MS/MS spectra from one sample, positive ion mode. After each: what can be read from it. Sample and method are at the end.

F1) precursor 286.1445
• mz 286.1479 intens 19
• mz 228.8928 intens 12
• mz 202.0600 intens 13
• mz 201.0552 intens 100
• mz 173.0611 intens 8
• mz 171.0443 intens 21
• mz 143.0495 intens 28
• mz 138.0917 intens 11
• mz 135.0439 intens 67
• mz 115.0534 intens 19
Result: [M+H]+ of C17H19NO3, probably Piperine, O=C(C=CC=Cc1ccc2c(c1)OCO2)N1CCCCC1. A better scan would help confirm this. Eluted at 610 s.
Chance of each structure for C17H19NO3 [M+H]+: Piperine, O=C(C=CC=Cc1ccc2c(c1)OCO2)N1CCCCC1 0.81; other 0.19

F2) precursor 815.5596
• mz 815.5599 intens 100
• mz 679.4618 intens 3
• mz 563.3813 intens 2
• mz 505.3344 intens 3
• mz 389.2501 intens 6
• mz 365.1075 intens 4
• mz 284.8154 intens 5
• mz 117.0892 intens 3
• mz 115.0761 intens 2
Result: Tentative composition C48H80O8P+. Another ion of the same compound would help confirm this. Eluted at 622 s.

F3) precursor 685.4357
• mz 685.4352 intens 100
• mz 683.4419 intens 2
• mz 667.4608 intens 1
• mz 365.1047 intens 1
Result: Tentative composition C42H63NaO4P+. Another ion of the same compound would help confirm this. Eluted at 707 s.

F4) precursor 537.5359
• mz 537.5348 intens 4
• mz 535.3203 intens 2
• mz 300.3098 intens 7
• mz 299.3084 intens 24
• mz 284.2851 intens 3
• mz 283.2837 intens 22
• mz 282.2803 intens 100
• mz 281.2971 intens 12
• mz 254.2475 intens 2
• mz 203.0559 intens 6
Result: Tentatively N-[2-(hexadecanoylamino)ethyl]hexadecanamide, CCCCCCCCCCCCCCCC(=O)NCCNC(=O)CCCCCCCCCCCCCCC or a related isomer (C34H68N2O2, [M+H]+). A better scan would help confirm this. Eluted at 717 s.
Chance of each structure for C34H68N2O2 [M+H]+: N-[2-(hexadecanoylamino)ethyl]hexadecanamide, CCCCCCCCCCCCCCCC(=O)NCCNC(=O)CCCCCCCCCCCCCCC 0.60; other 0.40

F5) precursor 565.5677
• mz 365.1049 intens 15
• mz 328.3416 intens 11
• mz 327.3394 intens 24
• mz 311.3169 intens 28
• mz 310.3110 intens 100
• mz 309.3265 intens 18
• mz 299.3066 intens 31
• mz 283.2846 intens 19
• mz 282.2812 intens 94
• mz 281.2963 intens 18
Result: The ion is C36H73N2O2+. A better scan would help confirm this. Eluted at 785 s.

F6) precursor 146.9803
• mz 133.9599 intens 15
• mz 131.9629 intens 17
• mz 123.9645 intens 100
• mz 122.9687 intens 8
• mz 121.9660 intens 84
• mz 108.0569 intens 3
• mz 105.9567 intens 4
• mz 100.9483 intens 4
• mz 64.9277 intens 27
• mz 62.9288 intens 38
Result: Likely inorganic or metal-containing ion. Eluted at 787 s.

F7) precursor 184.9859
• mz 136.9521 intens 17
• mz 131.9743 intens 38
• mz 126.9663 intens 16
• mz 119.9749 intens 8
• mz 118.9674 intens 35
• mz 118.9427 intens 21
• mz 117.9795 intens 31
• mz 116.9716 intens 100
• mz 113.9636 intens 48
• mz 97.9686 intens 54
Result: Likely inorganic or metal-containing ion. A better scan would help confirm this. Eluted at 795 s.

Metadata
Source given for the study: food metagenome
MS platform: maXis
Study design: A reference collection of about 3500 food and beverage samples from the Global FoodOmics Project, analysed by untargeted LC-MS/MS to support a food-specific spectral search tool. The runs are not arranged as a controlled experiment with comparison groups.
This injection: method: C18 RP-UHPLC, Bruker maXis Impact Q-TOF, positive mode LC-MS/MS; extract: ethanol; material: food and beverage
Dataset: Global Foodomics dataset 3500
MassIVE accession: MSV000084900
